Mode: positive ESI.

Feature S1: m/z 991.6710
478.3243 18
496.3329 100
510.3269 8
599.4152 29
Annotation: Ion formula C48H101N2O14P2+; adduct and structure open. A better scan would help confirm this. It comes off at 459 s.

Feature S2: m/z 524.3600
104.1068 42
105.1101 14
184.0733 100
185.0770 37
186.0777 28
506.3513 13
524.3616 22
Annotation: Tentative composition C26H53NO7P+. What was isolated is the M+2 isotope of that ion. It comes off at 464 s.

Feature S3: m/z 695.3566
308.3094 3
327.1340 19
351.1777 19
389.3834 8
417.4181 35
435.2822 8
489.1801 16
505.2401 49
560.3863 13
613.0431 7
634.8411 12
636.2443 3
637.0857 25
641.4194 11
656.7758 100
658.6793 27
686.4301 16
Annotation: Tentative composition C35H57N2O8P2+. Another ion of the same compound would help confirm this. It comes off at 480 s.

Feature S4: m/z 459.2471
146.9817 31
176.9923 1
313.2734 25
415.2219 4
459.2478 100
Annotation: Tentatively C=COP(=O)(O)OCC(O)COC(=O)CCCCCCCCCCCCCCC or a related isomer (C21H41O7P, [M+Na]+). Likely class: Glycerophospholipids. It comes off at 454 s.
Fragment ions: 146.9817 = C2H5NaO4P+; 313.2734 = C19H37O3+; 415.2219 = C19H37NaO6P+ (loss of C2H4O); 459.2478 = precursor
Possible structures for C21H41O7P [M+Na]+ (probability): C=COP(=O)(O)OCC(O)COC(=O)CCCCCCCCCCCCCCC: 25%; CCCCCCCCCCCCCCCC(=O)OCC(O)COP1(=O)OCCO1 (in silico): 10%; not listed: 65%

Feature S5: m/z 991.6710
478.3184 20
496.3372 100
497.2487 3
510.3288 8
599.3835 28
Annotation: Ion formula C48H101N2O14P2+; adduct and structure open. A better scan would help confirm this. It comes off at 449 s.
Fragment ions: 599.3835 = C29H61O8P2+

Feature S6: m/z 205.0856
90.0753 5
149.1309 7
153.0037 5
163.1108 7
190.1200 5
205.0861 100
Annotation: Tentative composition C12H13O3+. It comes off at 435 s.

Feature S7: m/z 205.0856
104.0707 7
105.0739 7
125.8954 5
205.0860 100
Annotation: Tentative composition C12H13O3+. A better scan would help confirm this. It comes off at 446 s.

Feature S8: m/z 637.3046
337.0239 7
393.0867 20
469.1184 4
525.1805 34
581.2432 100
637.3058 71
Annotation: Tentatively CC(C)(C)c1ccc(OP2(=O)OCC3(CO2)COP(=O)(Oc2ccc(C(C)(C)C)cc2C(C)(C)C)OC3)c(C(C)(C)C)c1 (C33H50O8P2, [M+H]+). A better scan would help confirm this. It comes off at 512 s.
Fragment ions: 337.0239 = C11H15O8P2+; 393.0867 = C15H23O8P2+; 525.1805 = C25H35O8P2+; 581.2432 = C29H43O8P2+ (loss of C4H8); 637.3058 = precursor
Possible structures for C33H50O8P2 [M+H]+ (probability): CC(C)(C)c1ccc(OP2(=O)OCC3(CO2)COP(=O)(Oc2ccc(C(C)(C)C)cc2C(C)(C)C)OC3)c(C(C)(C)C)c1: 60%; not listed: 40%

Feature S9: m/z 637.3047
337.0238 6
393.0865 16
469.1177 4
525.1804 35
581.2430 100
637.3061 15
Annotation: Tentative composition C33H51O8P2+. Another ion of the same compound would help confirm this. It comes off at 490 s.
Fragment ions: 337.0238 = C11H15O8P2+; 393.0865 = C15H23O8P2+; 525.1804 = C25H35O8P2+; 581.2430 = C29H43O8P2+ (loss of C4H8); 637.3061 = precursor

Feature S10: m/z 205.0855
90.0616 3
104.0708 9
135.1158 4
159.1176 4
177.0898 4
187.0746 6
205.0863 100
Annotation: Tentative composition C12H13O3+. A better scan would help confirm this. It comes off at 497 s.

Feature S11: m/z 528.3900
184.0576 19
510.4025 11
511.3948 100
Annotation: Tentative composition C29H54NO7+. A better scan would help confirm this. Some main peaks are unassigned, so the spectrum may be mixed. It comes off at 463 s.

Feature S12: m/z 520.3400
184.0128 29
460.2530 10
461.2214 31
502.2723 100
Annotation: Ion formula C26H51NO7P+; adduct and structure open. A better scan would help confirm this. Some main peaks are unassigned, so the spectrum may be mixed. It comes off at 439 s.

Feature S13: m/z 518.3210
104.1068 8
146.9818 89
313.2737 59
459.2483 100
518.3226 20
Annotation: A weak lead: LPC 16:0, C24H50NO7P, [M+Na]+. It comes off at 442 s.
Fragment ions: 104.1068 = C5H14NO+; 146.9818 = C2H5NaO4P+; 313.2737 = C19H37O3+; 459.2483 = C21H41NaO7P+ (loss of C3H9N); 518.3226 = precursor

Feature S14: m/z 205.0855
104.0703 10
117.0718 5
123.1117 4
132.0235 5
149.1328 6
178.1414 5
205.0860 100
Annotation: Tentative composition C12H13O3+. A better scan would help confirm this. It comes off at 425 s.

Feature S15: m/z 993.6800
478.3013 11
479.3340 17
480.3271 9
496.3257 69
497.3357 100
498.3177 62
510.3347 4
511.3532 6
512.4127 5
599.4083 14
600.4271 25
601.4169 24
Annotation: Tentative composition C48H101N2O14P2+. What was isolated is the M+2 isotope of that ion. It comes off at 453 s.

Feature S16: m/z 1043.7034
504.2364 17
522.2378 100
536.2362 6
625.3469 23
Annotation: Ion formula C52H105N2O14P2+; adduct and structure open. A better scan would help confirm this. Some main peaks are unassigned, so the spectrum may be mixed. It comes off at 468 s.

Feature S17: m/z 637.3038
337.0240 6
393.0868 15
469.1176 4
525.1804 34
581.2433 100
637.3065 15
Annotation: Tentative composition C33H51O8P2+. Another ion of the same compound would help confirm this. It comes off at 479 s.
Fragment ions: 337.0240 = C11H15O8P2+; 393.0868 = C15H23O8P2+; 525.1804 = C25H35O8P2+; 581.2433 = C29H43O8P2+ (loss of C4H8); 637.3065 = precursor

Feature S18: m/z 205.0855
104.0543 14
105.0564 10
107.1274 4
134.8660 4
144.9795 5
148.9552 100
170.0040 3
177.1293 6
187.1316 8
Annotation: Tentative composition C12H13O3+. A better scan would help confirm this. Some main peaks are unassigned, so the spectrum may be mixed. It comes off at 498 s.

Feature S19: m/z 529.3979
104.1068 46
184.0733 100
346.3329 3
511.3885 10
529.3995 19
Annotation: By mass alone: 104.1068 C5H14NO+. Commonly read as 104.1068 (choline), though other structures fit. Formula candidates: C25H58N2O7P+ (score 0.36, explains 100%). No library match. It comes off at 473 s.

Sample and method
Organism: Homo sapiens
MS platform: LTQ Velos ETD
Run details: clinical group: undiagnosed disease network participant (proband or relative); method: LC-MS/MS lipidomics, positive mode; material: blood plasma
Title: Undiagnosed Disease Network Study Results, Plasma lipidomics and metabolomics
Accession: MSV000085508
